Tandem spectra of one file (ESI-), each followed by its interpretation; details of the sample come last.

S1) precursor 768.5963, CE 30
strong (>30%): 112.9854 [C2F3O2-] 295.2642 [C19H35O2-] 307.2643 [C20H35O2-] 309.2794 [C20H37O2-]
medium (5-30%): 87.0090 [C3H3O3-] 145.0505 [C6H9O4-] 308.2707 478.3310 768.5940 [C42H81F3NO7- (precursor)]
weak (<5%): 127.0409 140.0118 267.0041 281.2498 296.2666 460.3203 476.3148
Result: Likely the lipid Cer 40:0;O4 (C40H81NO5, [M+CF3COO]-). Another ion of the same compound would help confirm this. Elutes at 1040 s.

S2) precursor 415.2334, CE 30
strong (>30%): 59.0137 [C2H3O2-]
medium (5-30%): 87.0088 [C3H3O3-] 101.1368 247.9872 403.3696 415.2376 [C21H35O8- (precursor)]
Result: Tentative composition C21H35O8-. The spectrum may be mixed. Elutes at 1041 s.

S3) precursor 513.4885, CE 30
strong (>30%): 59.0138 [C2H3O2-]
medium (5-30%): 70.9834 97.7687 138.1292 184.6355
Result: Tentative composition C32H65O4-. Elutes at 1041 s.

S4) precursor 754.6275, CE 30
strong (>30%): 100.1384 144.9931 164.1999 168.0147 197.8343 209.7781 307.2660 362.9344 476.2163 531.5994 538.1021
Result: Tentative composition C45H85O8-. What was isolated is the M+1 isotope of that ion. Elutes at 1041 s.

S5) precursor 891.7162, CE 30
strong (>30%): 168.0431 [C4H11NO4P-] 817.6787 [C46H94N2O7P- (loss of C3H6O2)]
medium (5-30%): 818.6803
weak (<5%): 122.9852 816.6660
Result: Likely the lipid SM 42:0;O3 (C47H97N2O7P, [M+CH3COO]-). Elutes at 1041 s.

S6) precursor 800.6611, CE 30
strong (>30%): 87.0084 [C3H3O3-] 145.0507 [C6H9O4-] 308.2687
medium (5-30%): 126.8660 127.0412 143.0349 [C6H7O4-] 146.9523 307.2619 309.2710
Result: Tentative composition C46H90NO9-. Another ion of the same compound would help confirm this. Elutes at 1042 s.

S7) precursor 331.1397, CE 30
strong (>30%): 59.0138 [C2H3O2-]
medium (5-30%): 73.5865 123.3680 271.1183 [C13H19O6- (loss of C2H4O2)]
Result: The ion is C15H23O8-. Elutes at 1042 s.

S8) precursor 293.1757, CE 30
strong (>30%): 193.1603 [C13H21O- (loss of C4H4O3)] 249.1863 [C16H25O2- (loss of CO2)]
medium (5-30%): 69.0681 81.9981 232.0723 293.1755 [C17H25O4- (precursor)]
Result: C17H25O4-; most likely C17H26O4 as [M-H]-. No structure assigned. Elutes at 1042 s.
Ranked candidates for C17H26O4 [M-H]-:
- CC(C(=O)O)C(=O)OC1(C(C)C)C2CC3CC(C2)CC1C3, p=0.09
- CC(C(=O)O)C(=O)OC1(C(C)C)CC2CC1C1CCCC21, p=0.03
- something else, p=0.88

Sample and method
Sample origin: Caenorhabditis elegans
MS platform: Thermo Orbitrap ID-X Tribrid
Method: negative mode lipidomics, C18
Time: day 1 adult
Genotype: wild type
Material: whole worms (day 1 adults)
Medium: NGM plates with OP50, 51 mM NaCl
Sample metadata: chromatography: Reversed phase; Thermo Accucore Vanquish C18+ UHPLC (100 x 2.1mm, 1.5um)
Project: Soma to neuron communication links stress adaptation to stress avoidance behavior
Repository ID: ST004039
